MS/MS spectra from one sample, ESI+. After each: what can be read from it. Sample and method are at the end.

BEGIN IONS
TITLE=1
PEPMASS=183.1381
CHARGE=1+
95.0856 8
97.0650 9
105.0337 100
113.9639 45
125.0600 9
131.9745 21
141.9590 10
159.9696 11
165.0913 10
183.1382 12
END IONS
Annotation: Ion C11H19O2+, likely [M+H]+ of C11H18O2; structure open. Some main peaks are unassigned, so the spectrum may be mixed. Retention 4.4 min.

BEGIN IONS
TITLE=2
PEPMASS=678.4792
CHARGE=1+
57.0705 15 C4H9+
71.0860 30 C5H11+
85.1014 19 C6H13+
87.0443 24 C4H7O2+
89.0599 100 C4H9O2+
121.0650 18 C8H9O+
133.0862 58
177.1126 16 C8H17O4+
247.2059 15 C17H27O+
291.2318 19 C19H31O2+
END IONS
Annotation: Tentatively CC(C)CCCCCCc1ccc(OCCOCCOCCOCCOCCOCCOCCOCCOCCOCCO)cc1 or a related isomer (C35H64O11, [M+NH4]+). Likely class: Phenol ethers. Retention 4.4 min.
Structure candidates for C35H64O11 [M+NH4]+, most likely first: CCCCCCCCCc1ccc(OCCOCCOCCOCCOCCOCCOCCOCCOCCOCCO)cc1 0.29; CCCCCCC(C)(C)c1ccc(OCCOCCOCCOCCOCCOCCOCCOCCOCCOCCO)cc1 0.14; CC(C)C(C)CC(C)(C)c1ccc(OCCOCCOCCOCCOCCOCCOCCOCCOCCOCCO)cc1 0.06; CC(C)CCCCCCc1ccc(OCCOCCOCCOCCOCCOCCOCCOCCOCCOCCO)cc1 0.03; none of these 0.48

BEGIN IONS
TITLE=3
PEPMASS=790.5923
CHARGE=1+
57.0704 40 C4H9+
69.0703 6 C5H9+
71.0859 41 C5H11+
73.0652 8 C4H9O+
85.1014 28 C6H13+
87.0443 15 C4H7O2+
89.0599 100 C4H9O2+
117.0912 10 C6H13O2+
133.0862 57
177.1125 17 C8H17O4+
END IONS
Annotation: Ion C39H84NO14+, likely [M+NH4]+ of C39H80O14; structure open. Likely class: Organooxygen compounds. Retention 4.5 min.
Structure candidates for C39H80O14 [M+NH4]+, most likely first: CCCCCCCCCCCCCOCCOCCOCCOCCOCCOCCOCCOCCOCCOCCOCCOCCOCCO 0.26; CC(C)CCCCCCCCCCOCCOCCOCCOCCOCCOCCOCCOCCOCCOCCOCCOCCOCCO 0.05; none of these 0.69

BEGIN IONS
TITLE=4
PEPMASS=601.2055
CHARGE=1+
57.0705 23 C4H9+
71.0860 20 C5H11+
85.1015 14 C6H13+
89.0599 54 C4H9O2+
133.0862 28
177.1126 10 C8H17O4+
233.0789 95 C11H14NaO4+
381.0954 30
479.1687 15
601.2059 100 precursor
END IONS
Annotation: Ion C32H34NaO10+, likely [M+Na]+ of C32H34O10; structure open. Another ion of the same compound would help confirm this. Retention 4.5 min.

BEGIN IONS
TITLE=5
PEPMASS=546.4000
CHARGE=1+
57.0704 17 C4H9+
71.0859 36 C5H11+
85.1014 23 C6H13+
87.0443 16 C4H7O2+
89.0599 100
121.0650 34 C8H9O+
133.0862 63
165.0914 22 C10H13O2+
247.2061 17 C17H27O+
291.2318 22 C19H31O2+
END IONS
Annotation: Tentatively CCCCCCCCCc1ccc(OCCOCCOCCOCCOCCOCCOCCO)cc1 or a related isomer (C29H52O8, [M+NH4]+). Retention 4.5 min.
Structure candidates for C29H52O8 [M+NH4]+, most likely first: CCCCCCCCCc1ccc(OCCOCCOCCOCCOCCOCCOCCO)cc1 0.22; CCCCCCC(C)(C)c1ccc(OCCOCCOCCOCCOCCOCCOCCO)cc1 0.18; none of these 0.60

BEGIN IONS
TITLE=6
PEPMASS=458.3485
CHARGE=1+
57.0705 21 C4H9+
71.0859 46 C5H11+
85.1014 30 C6H13+
89.0599 100
121.0650 79 C8H9O+
133.0862 65
165.0914 51 C10H13O2+
209.1176 20 C12H17O3+
291.2319 17
315.1806 82 C16H27O6+ loss of C9H21N
END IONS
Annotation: Tentatively CCCCCCCCCc1ccc(OCCOCCOCCOCCOCCO)cc1 or a related isomer (C25H44O6, [M+NH4]+). Retention 4.5 min.
Structure candidates for C25H44O6 [M+NH4]+, most likely first: CCCCCCC(C)(C)c1ccc(OCCOCCOCCOCCOCCO)cc1 0.28; CCCCCCCCCc1ccc(OCCOCCOCCOCCOCCO)cc1 0.14; none of these 0.58

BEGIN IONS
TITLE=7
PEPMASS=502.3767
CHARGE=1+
57.0704 19 C4H9+
71.0859 41 C5H11+
85.1014 23 C6H13+
89.0599 100
121.0650 48 C8H9O+
133.0862 61
165.0914 35 C10H13O2+
177.1125 16
291.2317 23
359.2072 26 C18H31O7+ loss of C9H21N
END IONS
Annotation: Tentatively CCCCCCCCCc1ccc(OCCOCCOCCOCCOCCOCCO)cc1 or a related isomer (C27H48O7, [M+NH4]+). Retention 4.5 min.
Structure candidates for C27H48O7 [M+NH4]+, most likely first: CCCCCCC(C)(C)c1ccc(OCCOCCOCCOCCOCCOCCO)cc1 0.21; CCCCCCCCCc1ccc(OCCOCCOCCOCCOCCOCCO)cc1 0.14; none of these 0.65

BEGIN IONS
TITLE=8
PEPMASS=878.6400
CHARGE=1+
57.0704 37 C4H9+
69.0703 6 C5H9+
71.0859 38 C5H11+
73.0652 10 C4H9O+
85.1014 26 C6H13+
87.0443 18 C4H7O2+
89.0599 100 C4H9O2+
117.0912 11 C6H13O2+
133.0862 57
177.1126 15 C8H17O4+
END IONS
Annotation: Tentatively CCCCCCCCCCCCCOCCOCCOCCOCCOCCOCCOCCOCCOCCOCCOCCOCCOCCOCCOCCO or a related isomer (C43H88O16, [M+NH4]+). Retention 4.5 min.
Structure candidates for C43H88O16 [M+NH4]+, most likely first: CCCCCCCCCCCCCOCCOCCOCCOCCOCCOCCOCCOCCOCCOCCOCCOCCOCCOCCOCCO 0.28; CC(C)CCCCCCCCCCOCCOCCOCCOCCOCCOCCOCCOCCOCCOCCOCCOCCOCCOCCOCCO 0.07; none of these 0.65

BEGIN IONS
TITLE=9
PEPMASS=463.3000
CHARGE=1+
57.0705 27 C4H9+
71.0860 24 C5H11+
73.0288 7 C3H5O2+
80.0548 7
85.1014 16 C6H13+
87.0443 10 C4H7O2+
89.0599 73
133.0862 36
177.1126 11
463.3038 100 precursor
END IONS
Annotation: Best ion formula, uncertain: C25H44NaO6+. Retention 4.5 min.
Structure candidates for C25H44O6 [M+Na]+, most likely first: CCCCCCC(C)(C)c1ccc(OCCOCCOCCOCCOCCO)cc1 0.38; none of these 0.62

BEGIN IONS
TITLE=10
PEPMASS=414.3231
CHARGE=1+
57.0704 22 C4H9+
71.0859 51 C5H11+
85.1014 28 C6H13+
89.0599 69
95.0857 14 C7H11+
121.0650 77 C8H9O+
133.0862 32
165.0914 50 C10H13O2+
271.1541 100 C14H23O5+ loss of C9H21N
272.1576 17
END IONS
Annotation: Tentatively nonoxynol 4, CCCCCCCCCc1ccc(OCCOCCOCCOCCO)cc1 or a related isomer (C23H40O5, [M+NH4]+). Retention 4.5 min.
Structure candidates for C23H40O5 [M+NH4]+, most likely first: CCCCCCC(C)(C)c1ccc(OCCOCCOCCOCCO)cc1 0.30; nonoxynol 4, CCCCCCCCCc1ccc(OCCOCCOCCOCCO)cc1 0.19; none of these 0.51

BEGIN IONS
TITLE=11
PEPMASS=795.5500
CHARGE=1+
57.0704 17 C4H9+
71.0860 18 C5H11+
81.0702 18 C6H9+
87.0444 16 C4H7O2+
89.0599 43 C4H9O2+
95.0858 17 C7H11+
107.0856 15 C8H11+
125.0962 19
133.0862 24
795.5468 100 precursor
END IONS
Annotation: Ion C39H80NaO14+, likely [M+Na]+ of C39H80O14; structure open. Another ion of the same compound would help confirm this. Retention 4.5 min.

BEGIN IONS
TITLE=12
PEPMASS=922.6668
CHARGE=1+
57.0705 33 C4H9+
71.0860 36 C5H11+
73.0652 10 C4H9O+
85.1014 23 C6H13+
87.0443 19 C4H7O2+
89.0599 100 C4H9O2+
117.0913 11 C6H13O2+
133.0862 48
177.1125 15 C8H17O4+
447.3488 5 C28H47O4+
END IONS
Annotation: Tentatively CCCCCCCCCCCCCOCCOCCOCCOCCOCCOCCOCCOCCOCCOCCOCCOCCOCCOCCOCCOCCO or a related isomer (C45H92O17, [M+NH4]+). Retention 4.5 min.
Structure candidates for C45H92O17 [M+NH4]+, most likely first: CCCCCCCCCCCCCOCCOCCOCCOCCOCCOCCOCCOCCOCCOCCOCCOCCOCCOCCOCCOCCO 0.33; CC(C)CCCCCCCCCCOCCOCCOCCOCCOCCOCCOCCOCCOCCOCCOCCOCCOCCOCCOCCOCCO 0.09; none of these 0.58

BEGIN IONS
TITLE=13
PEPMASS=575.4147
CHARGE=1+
57.0704 2 C4H9+
71.0859 1 C5H11+
81.0701 1 C6H9+
89.0599 4 C4H9O2+
95.0858 1 C7H11+
105.0337 8 C7H5O+
107.0859 1 C8H11+
133.0861 2
163.0757 25 C10H11O2+
575.4146 100 precursor
END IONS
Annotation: Tentatively CCCCCCCCCCCCCOCCOCCOCCOCCOCCOCCOCCOCCO or a related isomer (C29H60O9, [M+Na]+). Another ion of the same compound would help confirm this. Retention 4.6 min.

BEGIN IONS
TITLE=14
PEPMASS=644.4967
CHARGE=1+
57.0705 23 C4H9+
71.0859 26 C5H11+
73.0652 8 C4H9O+
85.1014 19 C6H13+
87.0443 9 C4H7O2+
89.0599 100 C4H9O2+
97.1014 6 C7H13+
117.0912 8 C6H13O2+
133.0862 51
177.1126 15 C8H17O4+
END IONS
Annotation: Ion C32H70NO11+, likely [M+NH4]+ of C32H66O11; structure open. A better scan would help confirm this. Retention 4.6 min.
Structure candidates for C32H66O11 [M+NH4]+, most likely first: CCCCCCCCCCCCOCCOCCOCCOCCOCCOCCOCCOCCOCCOCCO 0.30; CC(C)CC(C)CC(CC(C)C)OCCOCCOCCOCCOCCOCCOCCOCCOCCOCCO 0.05; CCCCCCCCCCC(C)OCCOCCOCCOCCOCCOCCOCCOCCOCCOCCO (in silico) 0.03; none of these 0.62

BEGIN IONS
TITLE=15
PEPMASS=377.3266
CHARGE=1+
57.0705 93 C4H9+
71.0860 86 C5H11+
85.1015 55 C6H13+
89.0599 100
107.0705 7 C4H11O3+
133.0862 43
151.0969 7 C6H15O4+
177.1126 8
195.1231 38 C8H19O5+ loss of C13H26
377.3267 7 precursor
END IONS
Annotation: Tentatively 2-[2-[2-(2-tridecoxyethoxy)ethoxy]ethoxy]ethanol, CCCCCCCCCCCCCOCCOCCOCCOCCO or a related isomer (C21H44O5, [M+H]+). Likely class: Organooxygen compounds. Retention 4.6 min.
Structure candidates for C21H44O5 [M+H]+, most likely first: 2-[2-[2-(2-tridecoxyethoxy)ethoxy]ethoxy]ethanol, CCCCCCCCCCCCCOCCOCCOCCOCCO 0.58; none of these 0.42

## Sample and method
Sample origin: Homo sapiens
Acquired on: Q Exactive
Material: arm skin swab
Extract: ethanol-water (9:1)
Method: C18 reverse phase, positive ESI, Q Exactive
Time: day 7
